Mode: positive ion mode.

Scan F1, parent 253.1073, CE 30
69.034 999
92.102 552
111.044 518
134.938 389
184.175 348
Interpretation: Ion formula probably C13H17O5+. Confidence 0.81. The spectrum may be mixed. RT = 0.8 min.
Candidates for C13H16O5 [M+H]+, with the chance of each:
- 3-methoxy-3-epiradicinol, CC=Cc1cc2c(c(=O)o1)C(OC)C(O)C(C)O2 9%
- [2-hydroxy-3-(3-hydroxyphenoxy)propyl] but-2-enoate, CC=CC(=O)OCC(O)COc1cccc(O)c1 3%
- none of these 88%
Fragment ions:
- 111.044: C6H7O2+
- 69.034: C4H5O+

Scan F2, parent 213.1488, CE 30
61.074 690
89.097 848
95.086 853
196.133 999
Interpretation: Ion formula C12H21O3+; adduct and structure open. A better scan would help confirm this. Confidence 0.95. The spectrum may be mixed. RT = 0.8 min.
Fragment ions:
- 95.086: C7H11+
- 89.097: C5H13O+

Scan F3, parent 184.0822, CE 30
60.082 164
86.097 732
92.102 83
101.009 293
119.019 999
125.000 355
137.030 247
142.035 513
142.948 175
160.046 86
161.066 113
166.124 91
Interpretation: Neutral losses: C3H6 to 142.035. The spectrum may be mixed. RT = 0.8 min

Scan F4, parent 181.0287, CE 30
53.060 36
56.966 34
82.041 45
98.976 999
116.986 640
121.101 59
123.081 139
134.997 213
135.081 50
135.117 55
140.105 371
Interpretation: Reads as inorganic or metal-containing ion. Confidence 0.80. The spectrum may be mixed. RT = 0.7 min

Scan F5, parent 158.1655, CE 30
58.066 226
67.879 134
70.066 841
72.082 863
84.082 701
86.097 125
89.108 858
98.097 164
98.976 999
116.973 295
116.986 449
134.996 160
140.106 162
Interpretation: C8H20N3+; most likely C8H19N3 as [M+H]+. No structure assigned. Confidence 0.92. The spectrum may be mixed. RT = 0.8 min.
Candidates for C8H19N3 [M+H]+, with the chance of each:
- N'-[3-(aziridin-1-yl)propyl]propane-1,3-diamine, NCCCNCCCN1CC1 20%
- NCC=CCNCCCCN (in silico) 12%
- none of these 68%
Fragment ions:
- 98.097: C6H12N+ (C2H8N2 lost)
- 89.108: C4H13N2+ (C4H7N lost)
- 86.097: C5H12N+ (C3H8N2 lost)
- 84.082: C5H10N+ (C3H10N2 lost)
- 72.082: C4H10N+ (C4H10N2 lost)
- 70.066: C4H8N+ (C4H12N2 lost)
- 58.066: C3H8N+

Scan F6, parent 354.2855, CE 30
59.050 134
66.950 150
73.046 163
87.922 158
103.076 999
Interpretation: Ion formula probably C17H40NO6+. Likely class: Organooxygen compounds. A better scan would help confirm this. Confidence 0.69. RT = 0.8 min.
Candidates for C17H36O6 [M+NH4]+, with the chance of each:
- CCCCCCOCCOCCOCCOCCOCCOC 14%
- none of these 86%
Fragment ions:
- 103.076: C5H11O2+
- 59.050: C3H7O+

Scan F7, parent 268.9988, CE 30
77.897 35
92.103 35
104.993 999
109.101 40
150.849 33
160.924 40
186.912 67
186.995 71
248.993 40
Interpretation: Reads as salt cluster ion (C6H9O6Na4+). Confidence 0.97. RT = 0.8 min

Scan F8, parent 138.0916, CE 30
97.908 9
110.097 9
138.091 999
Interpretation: Ion formula C8H12NO+; adduct and structure open. A better scan would help confirm this. Confidence 0.96. RT = 0.8 min.
Fragment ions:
- 138.091: C8H12NO+ (precursor)
- 110.097: C7H12N+ (CO lost)

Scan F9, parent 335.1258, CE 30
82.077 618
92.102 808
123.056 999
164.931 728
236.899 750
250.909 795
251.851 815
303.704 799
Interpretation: Ion formula C19H20NaO4+; adduct and structure open. Another ion of the same compound would help confirm this. Much of the strong signal is not assigned to this ion. The spectrum may be mixed. RT = 0.8 min

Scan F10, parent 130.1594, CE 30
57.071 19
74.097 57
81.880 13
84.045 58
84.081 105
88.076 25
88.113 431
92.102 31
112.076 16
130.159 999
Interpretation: Ion formula C8H20N+; adduct and structure open. Likely class: Organonitrogen compounds. A better scan would help confirm this. Confidence 0.98. RT = 0.8 min.
Fragment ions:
- 130.159: C8H20N+ (precursor)
- 88.113: C5H14N+ (C3H6 lost)
- 74.097: C4H12N+ (C4H8 lost)
- 57.071: C4H9+ (C4H11N lost)

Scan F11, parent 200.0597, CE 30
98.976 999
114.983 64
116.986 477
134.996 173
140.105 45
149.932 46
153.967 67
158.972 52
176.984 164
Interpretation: Reads as calcium adduct ion (CaC7H14NO3+). Confidence 0.78. RT = 0.8 min

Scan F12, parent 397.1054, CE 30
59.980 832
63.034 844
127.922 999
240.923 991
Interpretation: Ion formula probably C20H22KO6+. Much of the strong signal is not assigned to this ion. RT = 0.7 min

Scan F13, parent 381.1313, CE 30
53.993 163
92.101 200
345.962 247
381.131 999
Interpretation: Ion formula probably C20H22NaO6+. RT = 0.7 min

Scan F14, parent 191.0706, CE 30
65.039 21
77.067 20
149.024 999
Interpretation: Ion formula probably C11H11O3+. Confidence 0.63. RT = 0.8 min.
Candidates, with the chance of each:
- 2-methyl-4-oxo-2,3-dihydrochromene-6-carbaldehyde, CC1CC(=O)c2cc(C=O)ccc2O1 as [M+H]+ 8%
- 2-propoxycarbonylbenzoic acid, CCCOC(=O)c1ccccc1C(=O)O as [M+H-H2O]+ 3%
- none of these 89%
Fragment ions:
- 149.024: C8H5O3+ (C3H6 lost)

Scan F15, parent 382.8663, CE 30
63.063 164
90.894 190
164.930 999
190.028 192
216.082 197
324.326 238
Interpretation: Reads as inorganic or metal-containing ion. A better scan would help confirm this. Confidence 0.78. RT = 0.8 min

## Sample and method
Source: Homo sapiens
MS platform: Thermo Q Exactive Orbitrap
Extract: methanol
Method: positive ion mode, C18 reversed phase
Material: melanoma cells
Strain: A375
Run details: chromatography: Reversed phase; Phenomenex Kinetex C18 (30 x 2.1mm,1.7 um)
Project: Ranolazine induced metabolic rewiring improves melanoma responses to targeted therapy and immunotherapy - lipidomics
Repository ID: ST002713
